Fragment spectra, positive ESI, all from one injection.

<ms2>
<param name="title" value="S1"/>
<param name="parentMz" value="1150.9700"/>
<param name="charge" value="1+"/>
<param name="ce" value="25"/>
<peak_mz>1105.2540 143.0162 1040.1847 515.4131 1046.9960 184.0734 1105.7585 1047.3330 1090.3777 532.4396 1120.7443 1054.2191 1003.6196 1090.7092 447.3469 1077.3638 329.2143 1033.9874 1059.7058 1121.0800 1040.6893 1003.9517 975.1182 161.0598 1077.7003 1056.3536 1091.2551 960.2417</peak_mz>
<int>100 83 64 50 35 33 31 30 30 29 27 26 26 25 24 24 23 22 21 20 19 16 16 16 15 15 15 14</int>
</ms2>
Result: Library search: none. Formula: undetermined.

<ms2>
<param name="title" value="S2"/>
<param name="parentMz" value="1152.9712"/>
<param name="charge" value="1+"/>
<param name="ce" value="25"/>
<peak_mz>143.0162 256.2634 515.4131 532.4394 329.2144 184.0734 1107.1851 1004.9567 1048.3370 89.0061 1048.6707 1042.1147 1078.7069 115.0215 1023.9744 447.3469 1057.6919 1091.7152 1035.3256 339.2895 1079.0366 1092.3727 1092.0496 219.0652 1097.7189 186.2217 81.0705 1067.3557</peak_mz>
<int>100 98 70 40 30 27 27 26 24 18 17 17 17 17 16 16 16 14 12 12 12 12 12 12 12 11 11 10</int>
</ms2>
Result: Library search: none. Formula: undetermined. Fragments with one fitting formula: 81.0705 C6H9+.

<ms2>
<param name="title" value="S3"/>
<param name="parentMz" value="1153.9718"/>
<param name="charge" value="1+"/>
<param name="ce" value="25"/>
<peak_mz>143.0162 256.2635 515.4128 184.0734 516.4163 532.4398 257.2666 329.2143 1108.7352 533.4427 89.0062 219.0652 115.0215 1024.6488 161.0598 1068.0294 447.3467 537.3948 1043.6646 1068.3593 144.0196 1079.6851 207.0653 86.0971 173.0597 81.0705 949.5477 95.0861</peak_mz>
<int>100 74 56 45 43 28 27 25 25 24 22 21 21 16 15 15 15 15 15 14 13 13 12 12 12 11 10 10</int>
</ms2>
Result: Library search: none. Formula: undetermined. Fragments with one fitting formula: 95.0861 C7H11+, 86.0971 C5H12N+, 81.0705 C6H9+.

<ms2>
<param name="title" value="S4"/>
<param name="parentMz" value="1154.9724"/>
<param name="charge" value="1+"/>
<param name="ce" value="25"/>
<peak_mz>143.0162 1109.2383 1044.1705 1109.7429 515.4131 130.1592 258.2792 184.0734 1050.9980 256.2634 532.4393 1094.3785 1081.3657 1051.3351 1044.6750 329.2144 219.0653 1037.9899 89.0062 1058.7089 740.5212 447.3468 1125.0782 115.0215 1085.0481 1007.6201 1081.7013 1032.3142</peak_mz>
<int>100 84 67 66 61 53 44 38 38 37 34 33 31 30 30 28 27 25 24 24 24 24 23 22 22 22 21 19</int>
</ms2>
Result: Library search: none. Formula: undetermined.

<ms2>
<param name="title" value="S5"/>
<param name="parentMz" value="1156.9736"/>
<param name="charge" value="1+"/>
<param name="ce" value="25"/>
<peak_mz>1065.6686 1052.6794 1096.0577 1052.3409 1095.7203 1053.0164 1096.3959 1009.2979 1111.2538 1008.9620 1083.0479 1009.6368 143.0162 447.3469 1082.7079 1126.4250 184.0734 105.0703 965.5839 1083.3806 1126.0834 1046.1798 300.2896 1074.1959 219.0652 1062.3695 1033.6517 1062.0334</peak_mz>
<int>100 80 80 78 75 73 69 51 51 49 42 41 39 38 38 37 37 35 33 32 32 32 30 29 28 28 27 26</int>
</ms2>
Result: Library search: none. Formula: undetermined. Fragments with one fitting formula: 105.0703 C8H9+.

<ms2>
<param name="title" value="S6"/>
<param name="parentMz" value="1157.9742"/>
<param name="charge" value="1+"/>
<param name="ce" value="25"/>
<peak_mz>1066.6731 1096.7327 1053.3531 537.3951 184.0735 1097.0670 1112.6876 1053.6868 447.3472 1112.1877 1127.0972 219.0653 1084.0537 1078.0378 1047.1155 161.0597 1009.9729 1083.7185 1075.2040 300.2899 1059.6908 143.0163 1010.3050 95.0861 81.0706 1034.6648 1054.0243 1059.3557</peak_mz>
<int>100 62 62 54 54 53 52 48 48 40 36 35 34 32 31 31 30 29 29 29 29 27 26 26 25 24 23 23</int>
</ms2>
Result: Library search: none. Formula: undetermined. Fragments with one fitting formula: 95.0861 C7H11+, 81.0706 C6H9+.

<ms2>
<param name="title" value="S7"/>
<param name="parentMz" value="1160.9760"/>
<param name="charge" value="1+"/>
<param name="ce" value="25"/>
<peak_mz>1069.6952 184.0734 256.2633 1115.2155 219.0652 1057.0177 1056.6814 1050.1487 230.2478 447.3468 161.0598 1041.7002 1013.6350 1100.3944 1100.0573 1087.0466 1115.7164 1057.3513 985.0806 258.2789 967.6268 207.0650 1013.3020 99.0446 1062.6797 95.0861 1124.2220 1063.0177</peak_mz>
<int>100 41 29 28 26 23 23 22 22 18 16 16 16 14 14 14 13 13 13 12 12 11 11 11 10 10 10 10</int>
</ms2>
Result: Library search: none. Formula: undetermined. Fragments with one fitting formula: 99.0446 C5H7O2+, 95.0861 C7H11+.

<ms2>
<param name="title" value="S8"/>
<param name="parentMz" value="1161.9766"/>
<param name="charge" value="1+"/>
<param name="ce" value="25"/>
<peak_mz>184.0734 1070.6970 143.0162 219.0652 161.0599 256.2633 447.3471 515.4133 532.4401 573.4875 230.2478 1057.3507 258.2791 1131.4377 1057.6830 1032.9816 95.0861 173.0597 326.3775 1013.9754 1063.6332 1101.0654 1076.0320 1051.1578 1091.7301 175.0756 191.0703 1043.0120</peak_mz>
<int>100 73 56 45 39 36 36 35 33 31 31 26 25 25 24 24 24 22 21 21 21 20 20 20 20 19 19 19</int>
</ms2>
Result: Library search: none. Formula: undetermined. Fragments with one fitting formula: 95.0861 C7H11+.

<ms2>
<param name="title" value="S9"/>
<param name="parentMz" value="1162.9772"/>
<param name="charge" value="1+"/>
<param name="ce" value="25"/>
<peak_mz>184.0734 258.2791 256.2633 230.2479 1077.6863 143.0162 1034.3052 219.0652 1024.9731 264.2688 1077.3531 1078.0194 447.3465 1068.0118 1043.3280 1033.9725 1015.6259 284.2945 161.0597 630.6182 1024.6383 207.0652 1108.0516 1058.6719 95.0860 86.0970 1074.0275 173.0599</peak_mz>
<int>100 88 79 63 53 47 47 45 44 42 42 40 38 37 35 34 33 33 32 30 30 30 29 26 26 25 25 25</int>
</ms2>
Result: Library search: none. Formula: undetermined. Fragments with one fitting formula: 95.0860 C7H11+, 86.0970 C5H12N+.

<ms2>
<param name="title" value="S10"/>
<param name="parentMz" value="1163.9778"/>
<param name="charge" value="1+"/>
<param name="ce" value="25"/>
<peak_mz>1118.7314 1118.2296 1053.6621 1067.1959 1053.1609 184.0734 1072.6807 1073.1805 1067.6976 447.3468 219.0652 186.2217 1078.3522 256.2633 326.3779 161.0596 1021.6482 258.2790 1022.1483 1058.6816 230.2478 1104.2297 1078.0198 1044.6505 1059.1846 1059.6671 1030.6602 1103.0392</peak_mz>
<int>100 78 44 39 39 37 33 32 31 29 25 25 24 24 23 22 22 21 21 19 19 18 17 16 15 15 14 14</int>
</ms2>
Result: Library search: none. Formula: undetermined.

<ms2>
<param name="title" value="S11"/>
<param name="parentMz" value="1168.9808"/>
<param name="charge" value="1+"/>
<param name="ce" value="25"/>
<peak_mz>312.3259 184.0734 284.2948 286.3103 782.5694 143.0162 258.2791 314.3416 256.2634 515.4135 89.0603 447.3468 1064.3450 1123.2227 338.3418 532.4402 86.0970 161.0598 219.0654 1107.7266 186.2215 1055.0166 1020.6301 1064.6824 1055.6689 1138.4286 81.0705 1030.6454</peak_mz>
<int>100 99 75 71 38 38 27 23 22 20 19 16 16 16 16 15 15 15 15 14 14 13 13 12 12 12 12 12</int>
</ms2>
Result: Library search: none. Formula: undetermined. Fragments with one fitting formula: 89.0603 C4H9O2+, 86.0970 C5H12N+, 81.0705 C6H9+. Possible markers: 89.0603 (polyethylene glycol unit).

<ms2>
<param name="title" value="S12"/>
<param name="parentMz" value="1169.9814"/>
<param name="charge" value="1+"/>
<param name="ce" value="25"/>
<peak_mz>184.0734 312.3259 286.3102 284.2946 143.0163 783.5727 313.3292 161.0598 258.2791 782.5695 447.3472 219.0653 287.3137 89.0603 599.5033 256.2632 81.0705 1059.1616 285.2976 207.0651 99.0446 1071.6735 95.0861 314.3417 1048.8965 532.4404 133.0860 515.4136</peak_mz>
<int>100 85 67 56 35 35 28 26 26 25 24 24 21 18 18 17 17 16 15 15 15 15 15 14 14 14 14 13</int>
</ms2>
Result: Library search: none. Formula: undetermined. Fragments with one fitting formula: 99.0446 C5H7O2+, 95.0861 C7H11+, 89.0603 C4H9O2+, 81.0705 C6H9+. Possible markers: 89.0603 (polyethylene glycol unit).

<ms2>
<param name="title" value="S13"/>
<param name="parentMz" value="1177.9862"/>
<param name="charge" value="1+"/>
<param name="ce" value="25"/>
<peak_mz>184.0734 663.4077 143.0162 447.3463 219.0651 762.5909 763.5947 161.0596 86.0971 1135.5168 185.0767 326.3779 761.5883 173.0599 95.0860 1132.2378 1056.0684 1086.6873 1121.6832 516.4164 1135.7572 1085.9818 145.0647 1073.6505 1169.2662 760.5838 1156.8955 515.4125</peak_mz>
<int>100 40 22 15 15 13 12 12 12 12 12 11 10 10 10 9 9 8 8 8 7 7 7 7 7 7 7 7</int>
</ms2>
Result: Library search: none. Formula: undetermined. Fragments with one fitting formula: 95.0860 C7H11+, 86.0971 C5H12N+.

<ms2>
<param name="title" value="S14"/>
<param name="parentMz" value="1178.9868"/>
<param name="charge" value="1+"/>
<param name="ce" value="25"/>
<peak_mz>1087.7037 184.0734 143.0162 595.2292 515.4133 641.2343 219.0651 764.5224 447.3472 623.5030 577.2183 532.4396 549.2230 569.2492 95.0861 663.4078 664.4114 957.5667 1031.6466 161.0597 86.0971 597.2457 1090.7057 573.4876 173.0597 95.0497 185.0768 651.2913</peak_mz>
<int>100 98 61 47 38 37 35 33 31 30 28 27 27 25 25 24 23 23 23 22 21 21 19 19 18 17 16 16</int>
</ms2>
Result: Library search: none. Formula: undetermined. Fragments with one fitting formula: 95.0861 C7H11+, 95.0497 C6H7O+, 86.0971 C5H12N+.

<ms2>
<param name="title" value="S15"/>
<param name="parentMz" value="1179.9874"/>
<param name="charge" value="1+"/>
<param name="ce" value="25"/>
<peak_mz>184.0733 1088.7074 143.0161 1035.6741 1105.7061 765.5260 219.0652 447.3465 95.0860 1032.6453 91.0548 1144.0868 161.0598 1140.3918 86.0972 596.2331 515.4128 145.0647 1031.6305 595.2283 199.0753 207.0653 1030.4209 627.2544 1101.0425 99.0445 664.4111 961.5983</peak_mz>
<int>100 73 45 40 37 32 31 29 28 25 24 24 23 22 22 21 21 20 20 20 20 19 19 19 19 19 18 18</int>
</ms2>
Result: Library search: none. Formula: undetermined. Fragments with one fitting formula: 99.0445 C5H7O2+, 95.0860 C7H11+, 91.0548 C7H7+, 86.0972 C5H12N+. Possible markers: 91.0548 (benzyl or tropylium).

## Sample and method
Source: Mus musculus
Acquired on: Thermo Q Exactive Plus Orbitrap
Sample metadata: material: liver; treatment: vehicle (PBS); time: 12 weeks; chromatography: None (Direct infusion); condition: PBS; sample source: Liver
Data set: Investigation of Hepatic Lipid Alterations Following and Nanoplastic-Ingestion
